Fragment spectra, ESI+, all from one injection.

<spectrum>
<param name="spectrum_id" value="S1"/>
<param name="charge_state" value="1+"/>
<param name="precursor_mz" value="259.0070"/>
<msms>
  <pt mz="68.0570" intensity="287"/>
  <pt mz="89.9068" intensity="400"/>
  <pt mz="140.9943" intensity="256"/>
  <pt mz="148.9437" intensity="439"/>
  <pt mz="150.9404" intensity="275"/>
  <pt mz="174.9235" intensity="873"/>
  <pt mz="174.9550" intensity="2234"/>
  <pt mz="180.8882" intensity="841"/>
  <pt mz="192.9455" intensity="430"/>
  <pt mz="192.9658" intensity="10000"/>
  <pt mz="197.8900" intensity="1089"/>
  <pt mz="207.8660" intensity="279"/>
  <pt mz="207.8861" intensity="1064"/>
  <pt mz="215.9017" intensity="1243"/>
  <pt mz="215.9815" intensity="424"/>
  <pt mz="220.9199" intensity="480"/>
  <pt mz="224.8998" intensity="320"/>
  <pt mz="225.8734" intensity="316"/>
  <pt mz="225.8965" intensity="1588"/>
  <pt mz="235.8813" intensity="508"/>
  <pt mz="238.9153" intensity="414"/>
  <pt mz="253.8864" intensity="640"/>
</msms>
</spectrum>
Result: Likely inorganic or metal-containing ion. Confidence 0.65. RT = 91 s

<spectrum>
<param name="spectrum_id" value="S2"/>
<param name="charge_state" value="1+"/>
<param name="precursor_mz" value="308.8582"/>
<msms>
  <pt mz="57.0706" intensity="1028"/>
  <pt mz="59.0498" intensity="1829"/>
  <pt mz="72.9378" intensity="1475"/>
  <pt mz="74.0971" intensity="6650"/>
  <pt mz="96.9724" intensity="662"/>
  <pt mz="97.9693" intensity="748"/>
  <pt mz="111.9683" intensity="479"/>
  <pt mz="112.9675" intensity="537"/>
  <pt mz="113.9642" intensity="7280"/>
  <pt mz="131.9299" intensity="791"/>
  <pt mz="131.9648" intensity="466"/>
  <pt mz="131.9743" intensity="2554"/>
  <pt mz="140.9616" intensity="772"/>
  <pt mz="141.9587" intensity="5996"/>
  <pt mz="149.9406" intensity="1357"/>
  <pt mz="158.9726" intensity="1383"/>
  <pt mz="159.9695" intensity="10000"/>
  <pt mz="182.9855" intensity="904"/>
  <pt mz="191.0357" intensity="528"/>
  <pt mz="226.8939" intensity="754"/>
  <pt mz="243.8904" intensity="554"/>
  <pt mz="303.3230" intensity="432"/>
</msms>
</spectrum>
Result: Likely inorganic or metal-containing ion. Confidence 0.80. RT = 92 s

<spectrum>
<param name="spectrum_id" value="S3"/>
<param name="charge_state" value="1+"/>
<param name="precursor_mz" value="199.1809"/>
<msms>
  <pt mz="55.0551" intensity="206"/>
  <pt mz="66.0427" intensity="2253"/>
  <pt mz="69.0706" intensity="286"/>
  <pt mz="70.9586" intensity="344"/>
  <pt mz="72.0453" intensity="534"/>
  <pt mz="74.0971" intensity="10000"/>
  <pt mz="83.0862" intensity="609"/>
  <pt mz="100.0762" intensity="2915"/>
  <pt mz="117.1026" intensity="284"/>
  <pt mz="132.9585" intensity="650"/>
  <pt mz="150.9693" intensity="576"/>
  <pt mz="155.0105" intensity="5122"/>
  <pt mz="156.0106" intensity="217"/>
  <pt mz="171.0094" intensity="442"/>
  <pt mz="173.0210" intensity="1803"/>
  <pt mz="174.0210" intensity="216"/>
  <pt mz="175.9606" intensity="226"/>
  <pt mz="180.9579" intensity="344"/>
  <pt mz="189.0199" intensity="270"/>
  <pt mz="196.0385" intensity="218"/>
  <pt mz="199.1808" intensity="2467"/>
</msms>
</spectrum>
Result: Ion formula probably C11H23N2O+. Confidence 0.57. RT = 92 s.
Peak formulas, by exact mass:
  72.0453: C3H6NO+
  74.0971: C4H12N+
  83.0862: C6H11+
  100.0762: C5H10NO+ loss of C6H13N
  199.1808: C11H23N2O+ (precursor)

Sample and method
MS platform: Q Exactive HF
Run details: run type: standard
Study: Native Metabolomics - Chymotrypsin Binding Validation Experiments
